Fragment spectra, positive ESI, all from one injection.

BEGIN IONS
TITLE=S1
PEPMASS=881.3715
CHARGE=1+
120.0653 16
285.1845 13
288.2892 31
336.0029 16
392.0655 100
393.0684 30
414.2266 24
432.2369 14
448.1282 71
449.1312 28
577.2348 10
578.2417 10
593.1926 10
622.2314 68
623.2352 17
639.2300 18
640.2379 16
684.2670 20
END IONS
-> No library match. No confident formula. Small ions: 120.0653 C4H10NO3+. RT 329 s.

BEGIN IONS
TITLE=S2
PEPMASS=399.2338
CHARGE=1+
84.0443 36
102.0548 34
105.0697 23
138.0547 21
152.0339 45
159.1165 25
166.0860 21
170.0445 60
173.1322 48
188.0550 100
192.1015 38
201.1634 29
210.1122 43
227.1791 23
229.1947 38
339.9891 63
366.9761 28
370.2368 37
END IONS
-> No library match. No confident formula. Small ions: 173.1322 C13H17+, 170.0445 C7H8NO4+, 166.0860 C9H12NO2+, 159.1165 C12H15+, 138.0547 C7H8NO2+, 105.0697 C8H9+, 102.0548 C4H8NO2+, 84.0443 C4H6NO+. RT 330 s.

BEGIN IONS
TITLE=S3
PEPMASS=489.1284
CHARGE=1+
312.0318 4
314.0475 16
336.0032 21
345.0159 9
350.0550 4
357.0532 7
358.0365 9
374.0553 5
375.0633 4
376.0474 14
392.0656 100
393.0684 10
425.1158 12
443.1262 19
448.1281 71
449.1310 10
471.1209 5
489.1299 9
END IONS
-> C23H27ClNaO8+; most likely C23H27ClO8 as [M+Na]+. No structure assigned. This ion alone may not settle the call. Estimated probability 0.84. RT 334 s.
Annotated peaks: 489.1299: precursor; 448.1281: C23H25ClO7+•; 392.0656: C19H17ClO7+•; 336.0032: C15H9ClO7+•

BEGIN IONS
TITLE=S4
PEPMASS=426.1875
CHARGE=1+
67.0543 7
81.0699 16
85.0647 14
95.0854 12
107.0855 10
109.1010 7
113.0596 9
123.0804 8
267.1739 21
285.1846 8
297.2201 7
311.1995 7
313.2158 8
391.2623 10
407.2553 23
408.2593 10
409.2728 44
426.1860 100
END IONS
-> C22H29NNaO6+; most likely C22H29NO6 as [M+Na]+. No structure assigned. This ion alone may not settle the call. Estimated probability 0.86. RT 335 s.
Annotated peaks: 426.1860: precursor; 313.2158: C21H29O2+; 311.1995: C21H27O2+; 285.1846: C19H25O2+; 267.1739: C19H23O+; 123.0804: C8H11O+; 113.0596: C6H9O2+; 109.1010: C8H13+; 107.0855: C8H11+; 95.0854: C7H11+; 85.0647: C5H9O+; 81.0699: C6H9+; 67.0543: C5H7+

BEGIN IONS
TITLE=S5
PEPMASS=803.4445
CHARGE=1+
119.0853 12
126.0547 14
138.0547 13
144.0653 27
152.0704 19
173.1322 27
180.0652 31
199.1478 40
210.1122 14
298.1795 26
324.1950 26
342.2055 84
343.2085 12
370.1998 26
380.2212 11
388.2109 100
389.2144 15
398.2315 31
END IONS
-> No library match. No confident formula. Small ions: 173.1322 C13H17+, 152.0704 C8H10NO2+, 144.0653 C6H10NO3+, 138.0547 C7H8NO2+, 126.0547 C6H8NO2+, 119.0853 C9H11+. RT 343 s.

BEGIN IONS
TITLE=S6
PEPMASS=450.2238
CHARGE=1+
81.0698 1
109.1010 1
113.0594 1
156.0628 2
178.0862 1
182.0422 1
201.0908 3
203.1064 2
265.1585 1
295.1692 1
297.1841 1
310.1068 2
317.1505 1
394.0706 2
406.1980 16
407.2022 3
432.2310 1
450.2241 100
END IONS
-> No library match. No confident formula. Small ions: 113.0594 C6H9O2+, 109.1010 C8H13+, 81.0698 C6H9+. RT 378 s.

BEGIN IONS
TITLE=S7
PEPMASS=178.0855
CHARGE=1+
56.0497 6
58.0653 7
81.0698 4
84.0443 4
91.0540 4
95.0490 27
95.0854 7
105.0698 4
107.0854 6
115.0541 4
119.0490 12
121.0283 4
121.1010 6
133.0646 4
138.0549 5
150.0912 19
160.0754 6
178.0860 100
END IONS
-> Ion formula probably C10H12NO2+. Estimated probability 0.56. RT 503 s.
Annotated peaks: 178.0860: precursor; 160.0754: C10H10NO+; 150.0912: C9H12NO+; 138.0549: C7H8NO2+; 133.0646: C9H9O+; 121.0283: C7H5O2+; 119.0490: C8H7O+; 115.0541: C9H7+; 107.0854: C8H11+; 105.0698: C8H9+; 95.0854: C7H11+; 95.0490: C6H7O+; 91.0540: C7H7+; 84.0443: C4H6NO+; 81.0698: C6H9+; 58.0653: C3H8N+; 56.0497: C3H6N+

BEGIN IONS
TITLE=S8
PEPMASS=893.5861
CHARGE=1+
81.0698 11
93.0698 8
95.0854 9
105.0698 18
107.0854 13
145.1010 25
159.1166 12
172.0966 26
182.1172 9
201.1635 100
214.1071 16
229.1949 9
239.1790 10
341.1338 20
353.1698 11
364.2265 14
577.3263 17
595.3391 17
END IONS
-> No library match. No confident formula. Small ions: 172.0966 C8H14NO3+, 159.1166 C12H15+, 145.1010 C11H13+, 107.0854 C8H11+, 105.0698 C8H9+, 95.0854 C7H11+, 93.0698 C7H9+, 81.0698 C6H9+. RT 547 s.

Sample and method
Sample origin: Alternaria
Instrument: Q Exactive
Time: 3 weeks
Material: fungal culture extract
Method: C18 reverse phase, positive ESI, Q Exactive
Extract: ethyl acetate
Dataset: Chemical and Genetic Fungal Diversity
